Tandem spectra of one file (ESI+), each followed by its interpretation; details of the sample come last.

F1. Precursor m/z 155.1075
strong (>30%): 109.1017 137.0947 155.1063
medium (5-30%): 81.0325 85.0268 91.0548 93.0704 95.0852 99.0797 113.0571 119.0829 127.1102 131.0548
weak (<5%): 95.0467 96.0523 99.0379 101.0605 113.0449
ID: Ion C9H15O2+, likely [M+H]+ of C9H14O2; structure open. Likely class: Lactones. This scan alone may not settle the call. Confidence 0.88. Eluted at 204 s.
Possible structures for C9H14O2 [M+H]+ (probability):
  Octahydrocoumarin, trans-(-)-, O=C1CCC2CCCCC2O1 (27%)
  5-pent-1-enyloxolan-2-one, CCCC=CC1CCC(=O)O1 (15%)
  5-(3-methylbut-1-enyl)oxolan-2-one, CC(C)C=CC1CCC(=O)O1 (4%)
  none of these (54%)
Peak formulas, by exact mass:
  81.0325 C5H5O+
  91.0548 C7H7+
  93.0704 C7H9+
  95.0852 C7H11+
  99.0797 C6H11O+
  101.0605 C5H9O2+
  109.1017 C8H13+
  155.1063 C9H15O2+ precursor

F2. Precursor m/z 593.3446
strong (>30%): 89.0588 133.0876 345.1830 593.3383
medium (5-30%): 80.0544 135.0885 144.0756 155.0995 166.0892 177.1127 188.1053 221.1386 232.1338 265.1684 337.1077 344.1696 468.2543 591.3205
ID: Fragments with one fitting formula: 89.0588 C4H9O2+. Often a marker: 89.0588 (polyethylene glycol unit); isomers are possible. Formula: undetermined. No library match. Eluted at 206 s.

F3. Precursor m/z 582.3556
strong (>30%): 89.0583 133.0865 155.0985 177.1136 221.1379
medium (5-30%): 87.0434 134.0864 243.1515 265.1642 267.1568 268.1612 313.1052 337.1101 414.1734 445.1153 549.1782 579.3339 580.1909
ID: Fragments with one fitting formula: 133.0865 C6H13O3+, 87.0434 C4H7O2+. Often a marker: 133.0865 (polyethylene glycol unit); isomers are possible. Formula: undetermined. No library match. Eluted at 207 s.

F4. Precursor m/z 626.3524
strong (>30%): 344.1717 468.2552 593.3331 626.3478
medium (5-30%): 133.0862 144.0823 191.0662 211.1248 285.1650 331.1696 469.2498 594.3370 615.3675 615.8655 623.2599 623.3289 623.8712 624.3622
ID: Fragments with one fitting formula: 133.0862 C6H13O3+. Often a marker: 133.0862 (polyethylene glycol unit); isomers are possible. Formula: undetermined. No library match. Eluted at 209 s.

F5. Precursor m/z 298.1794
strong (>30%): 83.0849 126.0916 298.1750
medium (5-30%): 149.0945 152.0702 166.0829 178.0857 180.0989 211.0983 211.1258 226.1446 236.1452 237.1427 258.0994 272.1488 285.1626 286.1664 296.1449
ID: Fragments with one fitting formula: 126.0916 C7H12NO+, 83.0849 C6H11+. Candidate ion formulas, none certain: C19H24NO2+ 0.46. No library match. Eluted at 210 s.

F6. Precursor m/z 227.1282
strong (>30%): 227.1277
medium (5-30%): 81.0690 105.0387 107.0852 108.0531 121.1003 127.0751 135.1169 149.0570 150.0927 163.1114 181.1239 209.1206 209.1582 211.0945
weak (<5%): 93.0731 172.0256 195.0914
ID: The ion is C12H19O4+. Eluted at 211 s.

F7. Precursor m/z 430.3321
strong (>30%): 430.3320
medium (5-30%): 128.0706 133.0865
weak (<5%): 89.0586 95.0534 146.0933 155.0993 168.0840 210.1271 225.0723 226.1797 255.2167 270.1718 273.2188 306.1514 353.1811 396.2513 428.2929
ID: Best ion formula, uncertain: C27H44NO3+. Eluted at 212 s.

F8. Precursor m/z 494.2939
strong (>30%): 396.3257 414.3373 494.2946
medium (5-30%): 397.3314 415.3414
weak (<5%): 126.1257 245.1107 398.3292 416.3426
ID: Ion C27H44NO5S+, likely [M+H]+ of C27H43NO5S; structure open. Confidence 0.81. Eluted at 214 s.
Peak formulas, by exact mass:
  396.3257 C27H42NO+
  414.3373 C27H44NO2+
  494.2946 C27H44NO5S+ precursor

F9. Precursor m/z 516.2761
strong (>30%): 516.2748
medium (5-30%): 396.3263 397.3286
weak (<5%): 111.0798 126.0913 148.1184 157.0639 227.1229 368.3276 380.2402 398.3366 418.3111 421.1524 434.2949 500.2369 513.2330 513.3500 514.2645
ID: Best ion formula, uncertain: C27H43NNaO5S+. Another ion of the same compound would help confirm this. Eluted at 215 s.

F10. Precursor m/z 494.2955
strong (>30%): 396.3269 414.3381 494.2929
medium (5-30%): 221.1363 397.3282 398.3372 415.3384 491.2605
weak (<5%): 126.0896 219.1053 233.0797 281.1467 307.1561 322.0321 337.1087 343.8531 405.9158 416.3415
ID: Ion C27H44NO5S+, likely [M+H]+ of C27H43NO5S; structure open. Confidence 0.77. Eluted at 216 s.
Peak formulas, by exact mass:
  233.0797 C13H13O4+
  337.1087 C17H21O5S+
  396.3269 C27H42NO+
  414.3381 C27H44NO2+
  494.2929 C27H44NO5S+ precursor

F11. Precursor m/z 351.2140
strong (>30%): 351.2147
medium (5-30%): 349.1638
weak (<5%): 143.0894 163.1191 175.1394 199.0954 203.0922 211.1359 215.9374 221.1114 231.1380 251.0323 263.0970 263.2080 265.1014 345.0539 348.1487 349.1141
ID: Best ion formula, uncertain: C18H32NaO5+. This scan alone may not settle the call. Eluted at 216 s.

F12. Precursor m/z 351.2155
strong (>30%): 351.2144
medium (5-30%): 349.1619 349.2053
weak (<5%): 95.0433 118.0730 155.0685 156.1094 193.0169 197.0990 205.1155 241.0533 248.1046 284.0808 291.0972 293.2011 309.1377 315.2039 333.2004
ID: Best ion formula, uncertain: C18H32NaO5+. This scan alone may not settle the call. Eluted at 217 s.

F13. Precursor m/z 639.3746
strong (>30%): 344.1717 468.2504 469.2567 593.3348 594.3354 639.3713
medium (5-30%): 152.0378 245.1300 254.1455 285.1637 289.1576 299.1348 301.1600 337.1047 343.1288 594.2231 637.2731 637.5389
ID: Ion C35H51N4O7+, likely [M+H]+ of C35H50N4O7; structure open. This scan alone may not settle the call. Confidence 0.72. Eluted at 217 s.
Peak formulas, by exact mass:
  289.1576 C21H21O+
  299.1348 C12H19N4O5+
  301.1600 C22H21O+
  343.1288 C18H19N2O5+
  344.1717 C16H26NO7+
  468.2504 C26H34N3O5+
  469.2567 C28H37O6+
  593.3348 C33H45N4O6+
  639.3713 C35H51N4O7+ precursor

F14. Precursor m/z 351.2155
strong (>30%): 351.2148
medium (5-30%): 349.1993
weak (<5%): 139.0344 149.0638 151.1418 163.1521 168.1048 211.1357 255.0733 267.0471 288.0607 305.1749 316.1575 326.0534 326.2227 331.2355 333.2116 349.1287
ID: Best ion formula, uncertain: C20H31O5+. Eluted at 218 s.

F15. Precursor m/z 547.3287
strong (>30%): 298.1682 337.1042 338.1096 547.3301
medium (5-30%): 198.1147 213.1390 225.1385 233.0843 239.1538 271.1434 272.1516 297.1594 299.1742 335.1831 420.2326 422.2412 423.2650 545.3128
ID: Best ion formula, uncertain: C32H43N4O4+. This scan alone may not settle the call. Confidence 0.64. Eluted at 222 s.
Peak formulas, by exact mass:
  213.1390 C14H17N2+
  225.1385 C15H17N2+
  233.0843 C16H11NO+•
  239.1538 C16H19N2+
  271.1434 C16H19N2O2+
  272.1516 C16H20N2O2+•
  297.1594 C18H21N2O2+
  298.1682 C18H22N2O2+•
  335.1831 C17H25N3O4+•
  337.1042 C18H15N3O4+•
  420.2326 C30H30NO+
  422.2412 C25H32N3O3+
  423.2650 C26H35N2O3+
  547.3301 C32H43N4O4+ precursor

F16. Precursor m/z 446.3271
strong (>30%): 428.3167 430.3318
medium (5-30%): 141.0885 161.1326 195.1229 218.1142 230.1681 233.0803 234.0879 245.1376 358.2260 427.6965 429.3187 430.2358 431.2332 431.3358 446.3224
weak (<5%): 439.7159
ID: The ion is C27H44NO4+. This scan alone may not settle the call. Confidence 0.97. Eluted at 222 s.
Peak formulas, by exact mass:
  161.1326 C12H17+
  233.0803 C13H13O4+
  428.3167 C27H42NO3+
  446.3224 C27H44NO4+ precursor

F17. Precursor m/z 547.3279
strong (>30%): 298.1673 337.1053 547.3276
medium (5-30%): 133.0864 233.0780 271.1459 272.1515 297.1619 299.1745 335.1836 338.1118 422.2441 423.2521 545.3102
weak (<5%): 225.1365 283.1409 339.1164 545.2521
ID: Best ion formula, uncertain: C32H43N4O4+. This scan alone may not settle the call. Confidence 0.66. Eluted at 223 s.
Peak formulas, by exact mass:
  233.0780 C11H11N3O3+•
  272.1515 C16H20N2O2+•
  283.1409 C12H19N4O4+
  297.1619 C23H21+
  298.1673 C18H22N2O2+•
  299.1745 C18H23N2O2+
  335.1836 C17H25N3O4+•
  337.1053 C18H15N3O4+•
  338.1118 C18H16N3O4+
  422.2441 C25H32N3O3+
  423.2521 C27H35O4+
  547.3276 C32H43N4O4+ precursor

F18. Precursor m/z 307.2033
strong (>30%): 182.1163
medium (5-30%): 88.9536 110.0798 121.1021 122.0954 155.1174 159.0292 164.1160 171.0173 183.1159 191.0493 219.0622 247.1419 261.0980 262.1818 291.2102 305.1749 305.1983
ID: Best ion formula, uncertain: C17H27N2O3+. This scan alone may not settle the call. Confidence 0.77. Eluted at 224 s.
Peak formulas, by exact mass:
  122.0954 C8H12N+
  155.1174 C8H15N2O+
  182.1163 C10H16NO2+
  183.1159 C14H15+

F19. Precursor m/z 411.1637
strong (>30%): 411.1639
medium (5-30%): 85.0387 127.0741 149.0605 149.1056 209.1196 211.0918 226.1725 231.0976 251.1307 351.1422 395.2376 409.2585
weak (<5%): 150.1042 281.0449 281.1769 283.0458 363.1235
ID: Best ion formula, uncertain: C18H28NaO9+. This scan alone may not settle the call. Eluted at 225 s.

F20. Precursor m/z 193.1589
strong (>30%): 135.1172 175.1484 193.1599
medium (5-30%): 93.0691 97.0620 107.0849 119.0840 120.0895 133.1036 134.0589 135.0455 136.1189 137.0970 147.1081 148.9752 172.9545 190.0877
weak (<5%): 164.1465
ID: Ion C13H21O+, likely [M+H]+ of C13H20O; structure open. This scan alone may not settle the call. Confidence 0.75. Eluted at 225 s.
Possible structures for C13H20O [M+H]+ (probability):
  1-(3-methyl-6-prop-1-en-2-ylcyclohex-2-en-1-yl)propan-2-one, C=C(C)C1CCC(C)=CC1CC(C)=O (8%)
  CC(=O)CCC1=C(C)C=CCC1(C)C (7%)
  none of these (85%)
Peak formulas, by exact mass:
  93.0691 C7H9+
  107.0849 C8H11+
  135.1172 C10H15+
  175.1484 C13H19+
  193.1599 C13H21O+ precursor

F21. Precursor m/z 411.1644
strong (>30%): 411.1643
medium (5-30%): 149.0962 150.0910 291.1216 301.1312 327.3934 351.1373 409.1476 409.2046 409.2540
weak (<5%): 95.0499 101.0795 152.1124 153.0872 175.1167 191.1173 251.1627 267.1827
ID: Best ion formula, uncertain: C18H28NaO9+. This scan alone may not settle the call. Eluted at 225 s.

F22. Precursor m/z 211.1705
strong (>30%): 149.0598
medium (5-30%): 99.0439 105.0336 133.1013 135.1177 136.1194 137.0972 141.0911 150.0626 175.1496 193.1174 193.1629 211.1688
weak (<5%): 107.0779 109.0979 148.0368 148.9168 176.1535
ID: The ion is C13H23O2+. This scan alone may not settle the call. Much of the strong signal is not assigned to this ion. Eluted at 226 s.

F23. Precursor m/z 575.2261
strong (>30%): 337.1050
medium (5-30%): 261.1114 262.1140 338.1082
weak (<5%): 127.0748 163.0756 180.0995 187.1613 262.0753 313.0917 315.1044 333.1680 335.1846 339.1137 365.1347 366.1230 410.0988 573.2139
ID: Best ion formula, uncertain: C31H36NaO9+. Confidence 0.60. Eluted at 227 s.
Peak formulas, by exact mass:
  261.1114 C15H17O4+

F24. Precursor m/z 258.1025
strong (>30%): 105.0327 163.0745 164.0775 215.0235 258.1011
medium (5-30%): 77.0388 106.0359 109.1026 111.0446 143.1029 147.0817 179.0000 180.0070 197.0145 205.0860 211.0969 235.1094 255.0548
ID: Likely calcium adduct ion: CaC10H20NO4+. Confidence 0.52. Eluted at 228 s.

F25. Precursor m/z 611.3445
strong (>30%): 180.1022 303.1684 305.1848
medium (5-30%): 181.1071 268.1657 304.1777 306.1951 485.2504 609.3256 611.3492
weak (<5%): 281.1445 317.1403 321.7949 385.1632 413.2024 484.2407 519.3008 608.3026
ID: Ion C33H47N4O7+, likely [M+H]+ of C33H46N4O7; structure open. This scan alone may not settle the call. Confidence 0.78. Eluted at 231 s.
Peak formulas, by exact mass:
  180.1022 C10H14NO2+
  268.1657 C13H22N3O3+
  281.1445 C9H21N4O6+
  303.1684 C17H23N2O3+
  305.1848 C17H25N2O3+
  306.1951 C20H24N3+
  317.1403 C19H17N4O+
  385.1632 C22H25O6+
  413.2024 C18H29N4O7+
  484.2407 C26H34N3O6+
  485.2504 C28H37O7+
  611.3492 C33H47N4O7+ precursor

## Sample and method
Organism: Homo sapiens
Mass spectrometer: maXis
Sample metadata: material: feces
Data set: Danone fermentation study
